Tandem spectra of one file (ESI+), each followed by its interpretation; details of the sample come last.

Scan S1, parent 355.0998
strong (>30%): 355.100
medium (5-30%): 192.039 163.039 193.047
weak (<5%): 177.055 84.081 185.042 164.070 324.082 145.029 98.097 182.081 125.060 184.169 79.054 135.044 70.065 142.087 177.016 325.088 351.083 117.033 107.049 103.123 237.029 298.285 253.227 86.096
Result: Neutral losses: C6H10O5 to 193.047. Fragments with one fitting formula: 142.087 C7H12NO2+, 125.060 C7H9O2+, 107.049 C7H7O+, 103.123 C5H15N2+, 98.097 C6H12N+, 86.096 C5H12N+, 84.081 C5H10N+, 79.054 C6H7+, 70.065 C4H8N+. Commonly read as 84.081 (lysine or pipecolate immonium), though other structures fit. Candidate ion formulas, none certain: C12H15N6O7+ (93% of fragment height). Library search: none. It comes off at 7.5 min.

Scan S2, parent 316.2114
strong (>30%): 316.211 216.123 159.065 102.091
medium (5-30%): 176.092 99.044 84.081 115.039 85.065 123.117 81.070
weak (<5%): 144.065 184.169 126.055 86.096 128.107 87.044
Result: Tentatively COC(=O)CCC(=O)OCCN1C(C)(C)CC(O)CC1(C)C (C16H29NO5, [M+H]+). (p = 0.65). It comes off at 7.5 min.
Candidates for C16H29NO5 [M+H]+, with the chance of each: COC(=O)CCC(=O)OCCN1C(C)(C)CC(O)CC1(C)C: 0.65; C=C(CC(=O)OC)OOCCN1C(C)(C)CC(O)CC1(C)C: 0.06; COC(=O)CCC(=O)OCCN1C(C)(C)CCC(O)C1(C)C: 0.03; something else: 0.26
Annotated peaks: m/z 316.211 precursor; m/z 216.123 C10H18NO4+ (C6H12O lost); m/z 176.092 C7H14NO4+ (C9H16O lost); m/z 159.065 C7H11O4+ (C9H19NO lost); m/z 123.117 C9H15+ (C7H15NO5 lost); m/z 115.039 C5H7O3+; m/z 102.091 C5H12NO+; m/z 99.044 C5H7O2+; m/z 85.065 C5H9O+; m/z 84.081 C5H10N+; m/z 81.070 C6H9+

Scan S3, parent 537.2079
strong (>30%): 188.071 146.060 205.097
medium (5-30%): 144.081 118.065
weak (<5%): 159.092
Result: Candidate ion formulas, none certain: C25H33N2O11+ (97% of fragment height). Assuming C25H33N2O11+: peaks explained: 205.097 C11H13N2O2+, 188.071 C11H10NO2+, 146.060 C9H8NO+, 144.081 C10H10N+, 118.065 C8H8N+. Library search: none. It comes off at 7.5 min.

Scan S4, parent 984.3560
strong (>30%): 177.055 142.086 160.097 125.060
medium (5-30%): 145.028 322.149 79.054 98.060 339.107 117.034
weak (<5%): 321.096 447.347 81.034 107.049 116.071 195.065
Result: Tentative composition C41H62NO26+. (p = 0.57). It comes off at 7.5 min.
Annotated peaks: m/z 339.107 C16H19O8+; m/z 322.149 C13H24NO8+; m/z 177.055 C10H9O3+; m/z 160.097 C7H14NO3+; m/z 145.028 C9H5O2+; m/z 142.086 C7H12NO2+; m/z 125.060 C7H9O2+; m/z 117.034 C8H5O+; m/z 98.060 C5H8NO+; m/z 79.054 C6H7+

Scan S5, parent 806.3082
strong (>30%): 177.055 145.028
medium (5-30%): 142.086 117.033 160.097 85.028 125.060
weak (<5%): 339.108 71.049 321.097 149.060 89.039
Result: Tentative composition C35H52NO20+. (p = 0.77). It comes off at 7.6 min.
Annotated peaks: m/z 177.055 C10H9O3+; m/z 160.097 C7H14NO3+; m/z 145.028 C9H5O2+; m/z 142.086 C7H12NO2+; m/z 125.060 C7H9O2+; m/z 117.033 C8H5O+; m/z 85.028 C4H5O2+

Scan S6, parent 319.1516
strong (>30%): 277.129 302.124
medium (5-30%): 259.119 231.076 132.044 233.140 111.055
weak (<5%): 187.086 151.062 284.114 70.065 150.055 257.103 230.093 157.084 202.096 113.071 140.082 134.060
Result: Neutral losses: NH3 to 302.124. Candidate ion formulas, none certain: C14H19N6O3+ (100% of fragment height). Top candidate: [M+H]+ of C14H18N6O3. Assuming C14H19N6O3+: main product ions: 302.124 C14H16N5O3+, 284.114 C14H14N5O2+, 277.129 C13H17N4O3+, 259.119 C13H15N4O2+, 233.140 C12H17N4O+, 231.076 C12H11N2O3+, 187.086 C11H11N2O+, 151.062 C6H7N4O+, 132.044 C8H6NO+, 111.055 C5H7N2O+. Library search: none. It comes off at 7.6 min.

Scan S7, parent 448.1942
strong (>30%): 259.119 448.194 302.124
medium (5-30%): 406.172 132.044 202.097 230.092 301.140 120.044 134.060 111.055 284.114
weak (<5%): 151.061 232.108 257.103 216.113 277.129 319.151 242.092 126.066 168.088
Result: Tentatively NC1=NC2NCC(CNc3ccc(C(=O)NC(CCC(=O)O)C(=O)O)cc3)NC2C(=O)N1 (C19H25N7O6, [M+H]+). (p = 0.59). It comes off at 7.6 min.
Candidates for C19H25N7O6 [M+H]+, with the chance of each: NC1=NC2NCC(CNc3ccc(C(=O)NC(CCC(=O)O)C(=O)O)cc3)NC2C(=O)N1: 0.59; something else: 0.41
Annotated peaks: m/z 448.194 precursor; m/z 406.172 C18H24N5O6+ (CH2N2 lost); m/z 302.124 C14H16N5O3+ (C5H10N2O3 lost); m/z 230.092 C12H12N3O2+; m/z 202.097 C11H12N3O+; m/z 151.061 C6H7N4O+; m/z 134.060 C8H8NO+; m/z 132.044 C8H6NO+; m/z 120.044 C7H6NO+; m/z 111.055 C5H7N2O+

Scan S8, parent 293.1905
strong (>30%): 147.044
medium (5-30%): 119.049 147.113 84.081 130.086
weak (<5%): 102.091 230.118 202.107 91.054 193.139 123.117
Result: Fragments with one fitting formula: 147.113 C6H15N2O2+, 130.086 C6H12NO2+, 84.081 C5H10N+. Formula: undetermined. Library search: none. It comes off at 7.6 min.

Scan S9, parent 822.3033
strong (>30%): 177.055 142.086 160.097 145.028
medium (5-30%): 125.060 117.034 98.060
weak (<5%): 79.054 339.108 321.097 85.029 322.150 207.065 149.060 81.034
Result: Fragments with one fitting formula: 160.097 C7H14NO3+, 142.086 C7H12NO2+, 125.060 C7H9O2+, 98.060 C5H8NO+. Formula: undetermined. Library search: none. It comes off at 7.6 min.

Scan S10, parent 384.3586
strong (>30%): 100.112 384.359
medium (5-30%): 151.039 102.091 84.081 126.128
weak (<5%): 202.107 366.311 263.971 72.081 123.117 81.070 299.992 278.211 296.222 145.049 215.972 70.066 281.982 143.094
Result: Fragments with one fitting formula: 126.128 C8H16N+, 102.091 C5H12NO+, 100.112 C6H14N+, 84.081 C5H10N+. Candidate ion formulas, none certain: C22H46N3O2+ (55% of fragment height). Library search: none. It comes off at 7.7 min.

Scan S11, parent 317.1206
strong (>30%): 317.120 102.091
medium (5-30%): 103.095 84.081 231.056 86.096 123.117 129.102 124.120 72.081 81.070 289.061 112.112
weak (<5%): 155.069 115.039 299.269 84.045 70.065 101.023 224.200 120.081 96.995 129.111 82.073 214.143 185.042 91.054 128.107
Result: Neutral losses: C6H10O5 to 155.069. Fragments with one fitting formula: 129.102 C6H13N2O+, 123.117 C9H15+, 115.039 C5H7O3+, 112.112 C7H14N+, 102.091 C5H12NO+, 86.096 C5H12N+, 84.081 C5H10N+, 81.070 C6H9+, 72.081 C4H10N+. Commonly read as 86.096 (leucine or isoleucine immonium), 84.081 (lysine or pipecolate immonium), though other structures fit. Formula: undetermined. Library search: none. It comes off at 7.7 min.

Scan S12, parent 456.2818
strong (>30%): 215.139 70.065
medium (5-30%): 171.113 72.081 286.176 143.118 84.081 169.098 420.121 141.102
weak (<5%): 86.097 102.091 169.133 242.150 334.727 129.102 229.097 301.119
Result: Tentatively CC(N)C(=O)NC(C)C(=O)N1CCCC1C(=O)NC(C(=O)NC(C(=O)O)C(C)C)C(C)C or a related isomer (C21H37N5O6, [M+H]+). (p = 0.51). It comes off at 7.7 min.
Annotated peaks: m/z 286.176 C13H24N3O4+ (C8H14N2O2 lost); m/z 215.139 C10H19N2O3+; m/z 171.113 C8H15N2O2+; m/z 169.098 C8H13N2O2+; m/z 143.118 C7H15N2O+; m/z 141.102 C7H13N2O+; m/z 102.091 C5H12NO+; m/z 86.097 C5H12N+; m/z 84.081 C5H10N+; m/z 72.081 C4H10N+; m/z 70.065 C4H8N+

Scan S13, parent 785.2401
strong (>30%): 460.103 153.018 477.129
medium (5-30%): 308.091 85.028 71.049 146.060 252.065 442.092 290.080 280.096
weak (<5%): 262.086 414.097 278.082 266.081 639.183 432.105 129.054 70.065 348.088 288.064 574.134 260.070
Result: Fragments with one fitting formula: 85.028 C4H5O2+, 71.049 C4H7O+. Formula: undetermined. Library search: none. It comes off at 7.7 min.

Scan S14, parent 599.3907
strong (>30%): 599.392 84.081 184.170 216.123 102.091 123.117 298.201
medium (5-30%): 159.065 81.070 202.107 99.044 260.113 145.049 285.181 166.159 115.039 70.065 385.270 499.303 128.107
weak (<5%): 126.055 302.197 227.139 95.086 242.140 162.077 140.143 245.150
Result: Tentative composition C31H55N2O9+. (p = 0.67). It comes off at 7.7 min.
Annotated peaks: m/z 599.392 precursor; m/z 385.270 C20H37N2O5+; m/z 302.197 C15H28NO5+; m/z 298.201 C16H28NO4+; m/z 285.181 C14H25N2O4+; m/z 260.113 C11H18NO6+; m/z 245.150 C11H21N2O4+; m/z 242.140 C12H20NO4+; m/z 227.139 C11H19N2O3+; m/z 216.123 C10H18NO4+; m/z 202.107 C9H16NO4+; m/z 184.170 C11H22NO+; m/z 166.159 C11H20N+; m/z 162.077 C6H12NO4+; m/z 159.065 C7H11O4+; m/z 145.049 C6H9O4+; m/z 140.143 C9H18N+; m/z 128.107 C7H14NO+; m/z 126.055 C6H8NO2+; m/z 123.117 C9H15+; m/z 115.039 C5H7O3+; m/z 102.091 C5H12NO+; m/z 99.044 C5H7O2+; m/z 95.086 C7H11+; m/z 84.081 C5H10N+; m/z 81.070 C6H9+; m/z 70.065 C4H8N+

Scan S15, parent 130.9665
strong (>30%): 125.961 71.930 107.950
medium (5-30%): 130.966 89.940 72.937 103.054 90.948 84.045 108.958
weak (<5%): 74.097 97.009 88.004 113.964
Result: Reads as inorganic or metal-containing ion. (p = 0.80). It comes off at 7.7 min.

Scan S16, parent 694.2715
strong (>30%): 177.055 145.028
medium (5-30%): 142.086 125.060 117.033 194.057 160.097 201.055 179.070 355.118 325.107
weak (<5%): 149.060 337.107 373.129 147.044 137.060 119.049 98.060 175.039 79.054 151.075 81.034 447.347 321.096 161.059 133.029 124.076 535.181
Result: Fragments with one fitting formula: 160.097 C7H14NO3+, 142.086 C7H12NO2+, 125.060 C7H9O2+. Candidate ion formulas, none certain: C33H44NO15+ (100% of fragment height). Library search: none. It comes off at 7.8 min.

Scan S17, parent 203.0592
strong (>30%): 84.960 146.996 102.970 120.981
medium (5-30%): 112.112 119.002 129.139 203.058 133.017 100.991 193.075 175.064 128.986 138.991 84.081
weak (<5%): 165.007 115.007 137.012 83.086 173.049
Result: Probably not a sample metabolite as such: calcium adduct ion, CaC7H15O4+. (p = 0.83). It comes off at 7.8 min.

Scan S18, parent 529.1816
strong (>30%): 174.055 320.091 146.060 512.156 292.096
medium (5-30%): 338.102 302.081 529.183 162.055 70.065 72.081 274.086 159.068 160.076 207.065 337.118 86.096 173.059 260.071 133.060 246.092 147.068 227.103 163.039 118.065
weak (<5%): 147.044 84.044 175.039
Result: Neutral losses: NH3 to 512.156. Candidate ion formulas, none certain: C26H29N2O10+ (100% of fragment height); C18H33N4O12S+ (100% of fragment height). Assuming C26H29N2O10+: fragment formulas: 512.156 C26H26NO10+, 338.102 C19H16NO5+, 337.118 C19H17N2O4+, 320.091 C19H14NO4+, 302.081 C19H12NO3+, 292.096 C18H14NO3+, 274.086 C18H12NO2+, 260.071 C17H10NO2+, 246.092 C17H12NO+, 227.103 C10H15N2O4+, 207.065 C11H11O4+, 174.055 C10H8NO2+, 173.059 C11H9O2+, 163.039 C9H7O3+, 162.055 C9H8NO2+, 160.076 C10H10NO+, 147.044 C9H7O2+, 146.060 C9H8NO+, 133.060 C4H9N2O3+, 118.065 C8H8N+, 86.096 C5H12N+, 84.044 C4H6NO+, 72.081 C4H10N+, 70.065 C4H8N+. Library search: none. It comes off at 7.8 min.

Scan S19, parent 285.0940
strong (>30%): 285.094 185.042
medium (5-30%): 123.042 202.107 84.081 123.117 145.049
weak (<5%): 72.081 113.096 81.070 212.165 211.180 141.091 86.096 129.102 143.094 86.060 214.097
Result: Neutral losses: C6H10O5 to 123.042. Fragments with one fitting formula: 141.091 C8H13O2+, 113.096 C7H13O+, 84.081 C5H10N+, 81.070 C6H9+, 72.081 C4H10N+. Formula: undetermined. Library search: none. It comes off at 7.9 min.

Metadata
Species: Solanum lycopersicum
Instrument: Q Exactive
Material: Seedling
Extract: methanol-water (1:1)
Time: 3 days post planting
Method: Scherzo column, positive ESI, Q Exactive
Title: Tomato Endophyte Positive Mode
Tags: Tomato, Endophyte
Accession: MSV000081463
